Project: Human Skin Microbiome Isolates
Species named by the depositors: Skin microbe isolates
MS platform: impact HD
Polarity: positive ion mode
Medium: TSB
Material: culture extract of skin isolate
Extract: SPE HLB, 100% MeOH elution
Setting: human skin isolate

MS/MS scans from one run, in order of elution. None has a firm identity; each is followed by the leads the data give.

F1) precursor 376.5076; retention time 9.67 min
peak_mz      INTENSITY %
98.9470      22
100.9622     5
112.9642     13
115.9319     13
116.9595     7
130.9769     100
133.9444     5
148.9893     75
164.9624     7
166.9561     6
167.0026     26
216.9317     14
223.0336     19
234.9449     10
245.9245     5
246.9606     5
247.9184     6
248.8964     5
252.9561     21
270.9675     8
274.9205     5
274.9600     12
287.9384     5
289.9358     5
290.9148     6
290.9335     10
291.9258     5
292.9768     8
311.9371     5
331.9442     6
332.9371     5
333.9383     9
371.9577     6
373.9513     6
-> Likely inorganic or metal-containing ion. (p = 0.80)

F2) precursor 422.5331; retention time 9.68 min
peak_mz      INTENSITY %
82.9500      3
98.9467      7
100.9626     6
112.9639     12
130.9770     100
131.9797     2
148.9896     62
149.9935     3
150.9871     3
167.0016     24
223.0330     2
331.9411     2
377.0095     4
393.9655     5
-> Likely inorganic or metal-containing ion. (p = 0.80)

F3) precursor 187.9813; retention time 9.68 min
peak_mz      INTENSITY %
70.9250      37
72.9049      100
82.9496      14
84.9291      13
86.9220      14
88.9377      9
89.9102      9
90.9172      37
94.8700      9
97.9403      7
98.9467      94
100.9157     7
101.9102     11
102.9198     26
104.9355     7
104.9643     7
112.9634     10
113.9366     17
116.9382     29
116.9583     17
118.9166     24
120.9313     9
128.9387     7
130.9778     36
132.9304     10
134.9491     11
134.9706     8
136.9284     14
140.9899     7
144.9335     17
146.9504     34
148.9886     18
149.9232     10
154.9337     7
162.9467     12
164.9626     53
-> Likely inorganic or metal-containing ion. (p = 0.80)

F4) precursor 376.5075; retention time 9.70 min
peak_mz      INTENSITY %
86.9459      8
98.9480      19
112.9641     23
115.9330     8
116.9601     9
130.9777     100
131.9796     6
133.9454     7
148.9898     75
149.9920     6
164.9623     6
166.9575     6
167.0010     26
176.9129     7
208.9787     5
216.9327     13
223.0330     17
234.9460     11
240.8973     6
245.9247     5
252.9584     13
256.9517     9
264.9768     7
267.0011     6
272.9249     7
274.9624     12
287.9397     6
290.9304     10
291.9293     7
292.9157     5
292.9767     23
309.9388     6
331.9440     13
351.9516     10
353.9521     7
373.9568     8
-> Likely inorganic or metal-containing ion. (p = 0.80)

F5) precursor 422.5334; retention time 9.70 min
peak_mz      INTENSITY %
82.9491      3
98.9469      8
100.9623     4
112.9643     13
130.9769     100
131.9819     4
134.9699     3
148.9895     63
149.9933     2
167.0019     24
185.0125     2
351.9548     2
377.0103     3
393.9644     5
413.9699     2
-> Likely inorganic or metal-containing ion. (p = 0.80)

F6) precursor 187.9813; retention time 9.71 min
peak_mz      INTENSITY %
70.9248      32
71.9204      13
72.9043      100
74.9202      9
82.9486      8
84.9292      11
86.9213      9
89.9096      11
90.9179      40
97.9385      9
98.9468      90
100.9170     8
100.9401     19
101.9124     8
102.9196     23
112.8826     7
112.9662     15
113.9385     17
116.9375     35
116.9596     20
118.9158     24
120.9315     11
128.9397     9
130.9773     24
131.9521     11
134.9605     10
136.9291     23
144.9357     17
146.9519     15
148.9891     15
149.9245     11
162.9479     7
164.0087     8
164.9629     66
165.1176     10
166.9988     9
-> Likely inorganic or metal-containing ion. (p = 0.80)

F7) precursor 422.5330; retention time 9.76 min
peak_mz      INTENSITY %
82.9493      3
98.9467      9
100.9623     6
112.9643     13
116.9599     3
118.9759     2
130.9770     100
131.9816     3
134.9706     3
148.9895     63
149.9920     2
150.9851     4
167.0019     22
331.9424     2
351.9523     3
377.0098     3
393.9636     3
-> Likely inorganic or metal-containing ion. (p = 0.80)

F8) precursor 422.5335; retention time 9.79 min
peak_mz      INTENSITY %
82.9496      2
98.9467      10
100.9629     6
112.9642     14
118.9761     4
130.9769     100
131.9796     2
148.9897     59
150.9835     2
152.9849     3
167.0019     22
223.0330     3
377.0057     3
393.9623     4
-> Likely inorganic or metal-containing ion. (p = 0.80)

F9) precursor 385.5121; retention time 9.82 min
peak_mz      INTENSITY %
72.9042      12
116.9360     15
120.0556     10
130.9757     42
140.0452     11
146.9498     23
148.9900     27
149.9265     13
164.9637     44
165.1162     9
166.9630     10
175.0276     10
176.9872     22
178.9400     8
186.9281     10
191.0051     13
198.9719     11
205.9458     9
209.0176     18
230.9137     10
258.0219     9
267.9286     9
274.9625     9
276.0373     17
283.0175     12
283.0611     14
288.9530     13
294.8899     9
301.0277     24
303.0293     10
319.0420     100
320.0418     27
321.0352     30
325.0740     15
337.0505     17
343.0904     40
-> Unknown.

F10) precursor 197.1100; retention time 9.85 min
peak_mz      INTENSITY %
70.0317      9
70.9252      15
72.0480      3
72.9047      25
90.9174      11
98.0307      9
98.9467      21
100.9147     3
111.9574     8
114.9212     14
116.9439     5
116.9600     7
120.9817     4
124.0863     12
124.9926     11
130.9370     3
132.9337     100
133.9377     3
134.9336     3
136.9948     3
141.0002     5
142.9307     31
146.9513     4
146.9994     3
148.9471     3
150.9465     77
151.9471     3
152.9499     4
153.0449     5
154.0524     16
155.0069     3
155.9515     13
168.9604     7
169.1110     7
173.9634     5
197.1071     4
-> Likely inorganic or metal-containing ion. A better scan would help confirm this. (p = 0.72)

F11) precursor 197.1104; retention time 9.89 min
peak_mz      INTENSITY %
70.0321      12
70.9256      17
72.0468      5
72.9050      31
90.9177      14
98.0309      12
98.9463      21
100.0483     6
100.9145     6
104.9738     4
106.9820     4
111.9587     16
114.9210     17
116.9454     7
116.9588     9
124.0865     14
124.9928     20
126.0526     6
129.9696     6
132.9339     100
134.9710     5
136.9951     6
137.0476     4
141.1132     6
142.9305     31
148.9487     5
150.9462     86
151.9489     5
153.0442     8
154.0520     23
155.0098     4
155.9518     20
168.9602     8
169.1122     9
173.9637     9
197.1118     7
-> No confident match or formula.

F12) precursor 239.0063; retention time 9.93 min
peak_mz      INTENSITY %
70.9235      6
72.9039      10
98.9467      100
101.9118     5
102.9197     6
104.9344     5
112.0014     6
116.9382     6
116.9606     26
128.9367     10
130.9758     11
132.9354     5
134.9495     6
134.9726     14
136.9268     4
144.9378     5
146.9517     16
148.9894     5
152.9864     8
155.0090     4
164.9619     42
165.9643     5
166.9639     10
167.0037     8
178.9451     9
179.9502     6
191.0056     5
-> Likely inorganic or metal-containing ion. (p = 0.80)

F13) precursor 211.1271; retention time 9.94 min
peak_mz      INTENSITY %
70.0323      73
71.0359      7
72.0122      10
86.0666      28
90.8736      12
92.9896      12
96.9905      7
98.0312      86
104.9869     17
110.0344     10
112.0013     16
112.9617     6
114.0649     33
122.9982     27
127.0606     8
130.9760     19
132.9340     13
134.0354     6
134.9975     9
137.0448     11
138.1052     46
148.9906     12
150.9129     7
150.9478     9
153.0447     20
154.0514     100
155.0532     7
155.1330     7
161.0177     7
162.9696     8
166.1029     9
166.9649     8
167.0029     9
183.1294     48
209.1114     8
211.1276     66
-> No annotation.

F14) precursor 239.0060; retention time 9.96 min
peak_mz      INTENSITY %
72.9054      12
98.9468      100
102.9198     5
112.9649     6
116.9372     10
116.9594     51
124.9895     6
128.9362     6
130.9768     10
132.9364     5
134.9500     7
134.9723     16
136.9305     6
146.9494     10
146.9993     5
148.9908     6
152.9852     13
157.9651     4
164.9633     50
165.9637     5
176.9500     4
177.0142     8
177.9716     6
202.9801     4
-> Likely inorganic or metal-containing ion. (p = 0.80)

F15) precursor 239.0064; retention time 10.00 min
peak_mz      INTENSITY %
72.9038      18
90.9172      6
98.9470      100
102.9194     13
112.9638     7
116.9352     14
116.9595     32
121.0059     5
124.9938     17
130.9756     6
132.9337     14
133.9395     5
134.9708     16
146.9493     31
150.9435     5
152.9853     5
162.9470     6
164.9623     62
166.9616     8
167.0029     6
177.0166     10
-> Likely inorganic or metal-containing ion. (p = 0.80)
